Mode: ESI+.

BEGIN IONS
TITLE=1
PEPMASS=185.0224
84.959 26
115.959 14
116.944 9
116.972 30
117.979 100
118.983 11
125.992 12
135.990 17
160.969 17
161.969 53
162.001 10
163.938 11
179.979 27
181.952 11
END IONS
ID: Likely inorganic or metal-containing ion. Estimated probability 0.65. Retention 10.3 min.

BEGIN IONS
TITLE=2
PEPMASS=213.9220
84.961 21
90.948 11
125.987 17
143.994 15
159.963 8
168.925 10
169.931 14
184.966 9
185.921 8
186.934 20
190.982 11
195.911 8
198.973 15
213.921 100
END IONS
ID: Likely inorganic or metal-containing ion. Estimated probability 0.65. Retention 10.5 min.

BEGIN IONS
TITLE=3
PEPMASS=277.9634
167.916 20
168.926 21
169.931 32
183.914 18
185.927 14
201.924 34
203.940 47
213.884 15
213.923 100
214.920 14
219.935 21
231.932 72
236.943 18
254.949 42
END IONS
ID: Likely inorganic or metal-containing ion. Estimated probability 0.80. Retention 10.6 min.

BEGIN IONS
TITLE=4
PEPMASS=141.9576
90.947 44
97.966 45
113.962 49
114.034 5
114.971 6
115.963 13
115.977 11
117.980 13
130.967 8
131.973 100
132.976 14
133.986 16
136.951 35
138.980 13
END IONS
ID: Likely inorganic or metal-containing ion. Estimated probability 0.80. Retention 11.3 min.

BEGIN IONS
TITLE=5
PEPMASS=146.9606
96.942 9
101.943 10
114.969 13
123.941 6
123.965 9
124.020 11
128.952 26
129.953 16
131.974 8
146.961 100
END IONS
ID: Likely inorganic or metal-containing ion. Estimated probability 0.65. Retention 13.0 min.

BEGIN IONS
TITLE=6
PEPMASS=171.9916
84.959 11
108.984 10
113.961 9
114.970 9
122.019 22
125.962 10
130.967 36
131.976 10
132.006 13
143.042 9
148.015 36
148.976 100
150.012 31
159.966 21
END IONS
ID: Likely inorganic or metal-containing ion. Estimated probability 0.80. Retention 13.0 min.

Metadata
Source: Homo sapiens
Acquired on: maXis
Extract: 90% ethanol-water
Material: feces (swab extract)
Study: AMG Veg 500 09222016
MassIVE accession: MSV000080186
